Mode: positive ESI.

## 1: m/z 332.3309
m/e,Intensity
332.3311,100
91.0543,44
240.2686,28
Benzyl-dimethyl-tetradecylammonium, CCCCCCCCCCCCCC[N+](C)(C)Cc1ccccc1 or a close isomer (C23H42N, [M]+). Likely class: Benzene and substituted derivatives. RT 5.6 min.
Possible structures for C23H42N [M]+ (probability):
- Benzyl-dimethyl-tetradecylammonium, CCCCCCCCCCCCCC[N+](C)(C)Cc1ccccc1 (0.97)
- not listed (0.03)
Assigned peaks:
- 91.0543 C7H7+
- 240.2686 C16H34N+ loss of C7H8
- 332.3311 C23H42N+ precursor

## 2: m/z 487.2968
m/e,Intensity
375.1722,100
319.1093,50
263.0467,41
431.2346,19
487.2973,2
[M+H]+ of C29H43O4P; best candidate, uncertain: CC(C)(C)c1cc2c(c(C(C)(C)C)c1)OP(=O)(O)Oc1c(cc(C(C)(C)C)cc1C(C)(C)C)C2. Likely class: Organic phosphoric acids and derivatives. RT 5.6 min.
Possible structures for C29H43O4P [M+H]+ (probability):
- CC(C)(C)c1cc2c(c(C(C)(C)C)c1)OP(=O)(O)Oc1c(cc(C(C)(C)C)cc1C(C)(C)C)C2 (0.54)
- CC(C)(C)c1ccc2c(C(C)(C)C)c1Cc1c(C(C)(C)C)ccc(c1C(C)(C)C)OP(=O)(O)O2 (0.04)
- COP1(=O)Oc2c(cc(C(C)(C)C)cc2C(C)(C)C)-c2cc(C(C)(C)C)cc(C(C)(C)C)c2O1 (0.04)
- CC(C)(C)c1cc2c(c(C(C)(C)C)c1)Cc1c(cc(C(C)(C)C)cc1C(C)(C)C)OP(=O)(O)O2 (0.04)
- not listed (0.34)
Assigned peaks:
- 263.0467 C13H12O4P+
- 319.1093 C17H20O4P+
- 375.1722 C21H28O4P+
- 431.2346 C25H36O4P+ loss of C4H8
- 487.2973 C29H44O4P+ precursor

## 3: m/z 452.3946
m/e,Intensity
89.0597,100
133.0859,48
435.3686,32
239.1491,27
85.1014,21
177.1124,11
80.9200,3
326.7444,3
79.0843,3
[M+NH4]+ of C24H50O6; probably CCCCCCCCCCCCCCOCCOCCOCCOCCOCCO or a near isomer. Likely class: Organooxygen compounds. RT 5.7 min.
Possible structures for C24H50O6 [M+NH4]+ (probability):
- CCCCCCCCCCCCCCOCCOCCOCCOCCOCCO (0.73)
- not listed (0.27)
Assigned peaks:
- 85.1014 C6H13+
- 239.1491 C10H23O6+
- 435.3686 C24H51O6+ loss of NH3

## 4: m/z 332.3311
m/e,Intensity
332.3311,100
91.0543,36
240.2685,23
Benzyl-dimethyl-tetradecylammonium, CCCCCCCCCCCCCC[N+](C)(C)Cc1ccccc1 or a close isomer (C23H42N, [M]+). Likely class: Benzene and substituted derivatives. RT 5.7 min.
Possible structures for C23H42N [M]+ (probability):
- Benzyl-dimethyl-tetradecylammonium, CCCCCCCCCCCCCC[N+](C)(C)Cc1ccccc1 (0.97)
- not listed (0.03)
Assigned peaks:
- 91.0543 C7H7+
- 240.2685 C16H34N+ loss of C7H8
- 332.3311 C23H42N+ precursor

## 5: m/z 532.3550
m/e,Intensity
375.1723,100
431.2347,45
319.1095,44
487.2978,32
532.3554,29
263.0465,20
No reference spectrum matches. Formula candidates: C31H51NO4P+ (100% of fragment height). Precursor loses C2H7N to 487.2978. RT 5.6 min.

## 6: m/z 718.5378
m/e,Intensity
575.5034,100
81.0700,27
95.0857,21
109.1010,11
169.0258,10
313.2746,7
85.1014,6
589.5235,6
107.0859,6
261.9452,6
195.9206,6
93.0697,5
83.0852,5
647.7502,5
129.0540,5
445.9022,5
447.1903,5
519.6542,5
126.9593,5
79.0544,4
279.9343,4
[M+NH4]+ of C39H73O8P; a weak lead is 1-palmitoyl-2-linoleoyl-glycero-3-phosphoethanol, CCCCCC=CCC=CCCCCCCCC(=O)OC(COC(=O)CCCCCCCCCCCCCCC)COP(=O)(O)OCC or something close to it. Likely class: Glycerophospholipids. RT 5.7 min.
Possible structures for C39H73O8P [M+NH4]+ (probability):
- 1-palmitoyl-2-linoleoyl-glycero-3-phosphoethanol, CCCCCC=CCC=CCCCCCCCC(=O)OC(COC(=O)CCCCCCCCCCCCCCC)COP(=O)(O)OCC (0.63)
- CCCCCC=CCC=CCCCCCCCC(=O)OCC(COP(=O)(O)OCC)OC(=O)CCCCCCCCCCCCCCC (0.10)
- CCCCCCCC=CCCCCCCCC(=O)OCC(COP(=O)(O)OCC)OC(=O)CCCCCCCC=CCCCCCCC (0.03)
- not listed (0.24)
Assigned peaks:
- 79.0544 C6H7+
- 81.0700 C6H9+
- 83.0852 C6H11+
- 85.1014 C6H13+
- 93.0697 C7H9+
- 95.0857 C7H11+
- 107.0859 C8H11+
- 109.1010 C8H13+
- 129.0540 C6H9O3+
- 169.0258 C4H10O5P+
- 313.2746 C19H37O3+
- 575.5034 C37H67O4+

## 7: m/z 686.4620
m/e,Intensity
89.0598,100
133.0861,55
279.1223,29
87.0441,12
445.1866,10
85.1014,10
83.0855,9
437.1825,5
Ion C40H64NO8+, likely [M+NH4]+ of C40H60O8; structure open. Likely class: Benzene and substituted derivatives. This scan alone may not settle the call. RT 5.8 min.
Possible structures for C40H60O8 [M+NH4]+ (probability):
- CC(C)(C)c1cc(CCC(=O)OCC2(COC(=O)CCc3cc(C(C)(C)C)c(O)c(C(C)(C)C)c3)COCOC2)cc(C(C)(C)C)c1O (in silico) (0.15)
- CC(COC=O)(COC(=O)CCc1cc(C(C)(C)C)c(O)c(C(C)(C)C)c1)COC(=O)CCc1cc(C(C)(C)C)c(O)c(C(C)(C)C)c1 (0.04)
- not listed (0.81)
Assigned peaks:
- 83.0855 C6H11+
- 85.1014 C6H13+
- 87.0441 C4H7O2+
- 279.1223 C15H19O5+
- 445.1866 C24H29O8+

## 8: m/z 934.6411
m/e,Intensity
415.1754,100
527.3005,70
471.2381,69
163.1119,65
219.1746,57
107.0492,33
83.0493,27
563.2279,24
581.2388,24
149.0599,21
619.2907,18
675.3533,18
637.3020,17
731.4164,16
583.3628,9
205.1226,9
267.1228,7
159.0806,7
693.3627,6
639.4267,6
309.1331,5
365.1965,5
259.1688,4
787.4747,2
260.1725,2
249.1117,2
[M+NH4]+ of C56H84O10, probably CC(C)(C)c1cc(CCC(=O)OCC(CO)(COC(=O)CCc2cc(C(C)(C)C)c(O)c(C(C)(C)C)c2)COC(=O)CCc2cc(C(C)(C)C)c(O)c(C(C)(C)C)c2)cc(C(C)(C)C)c1O. Likely class: Benzene and substituted derivatives. RT 6.0 min.
Possible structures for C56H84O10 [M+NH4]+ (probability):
- CC(C)(C)c1cc(CCC(=O)OCC(CO)(COC(=O)CCc2cc(C(C)(C)C)c(O)c(C(C)(C)C)c2)COC(=O)CCc2cc(C(C)(C)C)c(O)c(C(C)(C)C)c2)cc(C(C)(C)C)c1O (0.75)
- not listed (0.25)
Assigned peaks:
- 83.0493 C5H7O+
- 107.0492 C7H7O+ hydroxybenzyl
- 149.0599 C9H9O2+
- 159.0806 C11H11O+
- 163.1119 C11H15O+
- 205.1226 C13H17O2+
- 219.1746 C15H23O+ (piece *Cc1cc(C(C)(C)C)c(O)c(C(C)(C)C)c1)
- 259.1688 C17H23O2+
- 267.1228 C14H19O5+
- 309.1331 C16H21O6+
- 365.1965 C20H29O6+
- 415.1754 C23H27O7+
- 471.2381 C27H35O7+
- 527.3005 C31H43O7+
- 581.2388 C32H37O10+
- 583.3628 C35H51O7+
- 637.3020 C36H45O10+
- 639.4267 C39H59O7+
- 693.3627 C40H53O10+

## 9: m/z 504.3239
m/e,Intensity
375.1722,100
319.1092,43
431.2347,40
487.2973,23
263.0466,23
[M+NH4]+ of C29H43O4P; best candidate, uncertain: CC(C)(C)c1cc2c(c(C(C)(C)C)c1)OP(=O)(O)Oc1c(cc(C(C)(C)C)cc1C(C)(C)C)C2. RT 5.7 min.
Possible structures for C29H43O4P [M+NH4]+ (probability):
- CC(C)(C)c1cc2c(c(C(C)(C)C)c1)OP(=O)(O)Oc1c(cc(C(C)(C)C)cc1C(C)(C)C)C2 (0.63)
- not listed (0.37)
Assigned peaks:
- 263.0466 C13H12O4P+
- 319.1092 C17H20O4P+
- 375.1722 C21H28O4P+
- 431.2347 C25H36O4P+ loss of C4H11N
- 487.2973 C29H44O4P+ loss of NH3

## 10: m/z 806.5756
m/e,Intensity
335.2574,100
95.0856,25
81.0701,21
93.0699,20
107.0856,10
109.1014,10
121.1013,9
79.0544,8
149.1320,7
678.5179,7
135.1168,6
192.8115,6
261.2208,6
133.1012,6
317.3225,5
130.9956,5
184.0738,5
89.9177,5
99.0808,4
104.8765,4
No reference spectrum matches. Formula: undetermined. Small ions: 149.1320 C11H17+, 135.1168 C10H15+, 133.1012 C10H13+, 121.1013 C9H13+, 109.1014 C8H13+, 107.0856 C8H11+, 95.0856 C7H11+, 93.0699 C7H9+, 81.0701 C6H9+, 79.0544 C6H7+. RT 6.1 min.

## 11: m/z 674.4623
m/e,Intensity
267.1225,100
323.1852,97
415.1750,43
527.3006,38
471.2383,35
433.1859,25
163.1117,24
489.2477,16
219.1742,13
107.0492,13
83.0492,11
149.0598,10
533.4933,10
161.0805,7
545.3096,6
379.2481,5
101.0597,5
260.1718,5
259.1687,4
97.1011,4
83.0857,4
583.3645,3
[M+NH4]+ of C39H60O8, probably CC(C)(C)c1cc(CCC(=O)OCC(CO)(CO)COC(=O)CCc2cc(C(C)(C)C)c(O)c(C(C)(C)C)c2)cc(C(C)(C)C)c1O. Likely class: Benzene and substituted derivatives. RT 5.6 min.
Possible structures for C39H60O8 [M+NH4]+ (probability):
- CC(C)(C)c1cc(CCC(=O)OCC(CO)(CO)COC(=O)CCc2cc(C(C)(C)C)c(O)c(C(C)(C)C)c2)cc(C(C)(C)C)c1O (0.77)
- not listed (0.23)
Assigned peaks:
- 83.0492 C5H7O+
- 83.0857 C6H11+
- 97.1011 C7H13+
- 101.0597 C5H9O2+
- 107.0492 C7H7O+ hydroxybenzyl
- 149.0598 C9H9O2+
- 161.0805 C7H13O4+
- 163.1117 C11H15O+
- 219.1742 C15H23O+ (piece *Cc1cc(C(C)(C)C)c(O)c(C(C)(C)C)c1)
- 259.1687 C17H23O2+
- 267.1225 C14H19O5+
- 323.1852 C18H27O5+
- 379.2481 C22H35O5+
- 433.1859 C23H29O8+
- 489.2477 C27H37O8+
- 545.3096 C31H45O8+

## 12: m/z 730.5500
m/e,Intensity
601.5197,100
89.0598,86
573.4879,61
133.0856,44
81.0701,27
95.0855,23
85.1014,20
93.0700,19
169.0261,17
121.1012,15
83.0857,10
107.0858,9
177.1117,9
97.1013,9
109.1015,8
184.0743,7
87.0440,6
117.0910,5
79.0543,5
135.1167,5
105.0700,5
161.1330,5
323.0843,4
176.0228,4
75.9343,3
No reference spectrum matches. Formula candidates: C40H76NO10+ (92% of fragment height). Small ions: 135.1167 C10H15+, 121.1012 C9H13+, 117.0910 C6H13O2+, 109.1015 C8H13+, 107.0858 C8H11+, 105.0700 C8H9+, 97.1013 C7H13+, 95.0855 C7H11+, 93.0700 C7H9+, 89.0598 C4H9O2+, 87.0440 C4H7O2+, 85.1014 C6H13+, 83.0857 C6H11+, 81.0701 C6H9+, 79.0543 C6H7+. Often a marker: 89.0598 (polyethylene glycol unit); isomers are possible. RT 5.8 min.

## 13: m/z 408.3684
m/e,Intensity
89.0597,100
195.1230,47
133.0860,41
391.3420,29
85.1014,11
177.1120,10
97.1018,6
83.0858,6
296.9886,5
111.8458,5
[M+NH4]+ of C22H46O5; a weak lead is 2-[2-[2-(2-tetradecoxyethoxy)ethoxy]ethoxy]ethanol, CCCCCCCCCCCCCCOCCOCCOCCOCCO or something close to it. Likely class: Organooxygen compounds. RT 5.7 min.
Possible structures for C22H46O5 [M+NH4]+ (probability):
- 2-[2-[2-(2-tetradecoxyethoxy)ethoxy]ethoxy]ethanol, CCCCCCCCCCCCCCOCCOCCOCCOCCO (0.68)
- not listed (0.32)
Assigned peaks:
- 83.0858 C6H11+
- 85.1014 C6H13+
- 97.1018 C7H13+
- 195.1230 C8H19O5+
- 391.3420 C22H47O5+ loss of NH3

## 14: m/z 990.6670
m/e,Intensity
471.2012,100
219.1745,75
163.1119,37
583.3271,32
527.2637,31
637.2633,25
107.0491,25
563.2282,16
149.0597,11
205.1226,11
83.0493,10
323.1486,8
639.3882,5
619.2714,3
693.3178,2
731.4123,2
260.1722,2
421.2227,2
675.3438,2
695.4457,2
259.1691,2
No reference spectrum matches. Formula: undetermined. Small ions: 163.1119 C11H15O+, 107.0491 C7H7O+, 83.0493 C5H7O+. RT 6.1 min.

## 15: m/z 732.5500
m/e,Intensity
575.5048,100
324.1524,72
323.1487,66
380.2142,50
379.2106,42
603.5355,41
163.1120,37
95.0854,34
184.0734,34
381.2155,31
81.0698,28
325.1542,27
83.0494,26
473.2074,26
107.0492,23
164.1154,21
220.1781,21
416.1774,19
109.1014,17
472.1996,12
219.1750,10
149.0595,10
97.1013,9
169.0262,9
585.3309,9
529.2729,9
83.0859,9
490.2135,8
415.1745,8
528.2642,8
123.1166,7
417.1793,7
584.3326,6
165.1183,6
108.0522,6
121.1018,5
Tentative composition C40H79NO8P+. This scan alone may not settle the call. RT 5.7 min.
Assigned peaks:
- 81.0698 C6H9+
- 83.0494 C5H7O+
- 83.0859 C6H11+
- 95.0854 C7H11+
- 97.1013 C7H13+
- 107.0492 C7H7O+
- 109.1014 C8H13+
- 121.1018 C9H13+
- 123.1166 C9H15+
- 149.0595 C9H9O2+
- 163.1120 C11H15O+
- 169.0262 C4H10O5P+
- 184.0734 C5H15NO4P+
- 219.1750 C15H23O+
- 575.5048 C37H67O4+
- 603.5355 C39H71O4+

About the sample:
Organism or sample type: Cucumis melo
Acquired on: q-exactive
Study design: Melon seeds were treated with Bacillus subtilis 3610 or left untreated, and the metabolome of the resulting adult plants was sampled by part (leaf, stem, root) for 3D molecular cartography. The design compares bacterized and control plants within each plant part.
Time: 45 days plant
Treatment: untreated seeds (control)
Material: root
Title: Bacterized plants 2 - control and 3610
Accession: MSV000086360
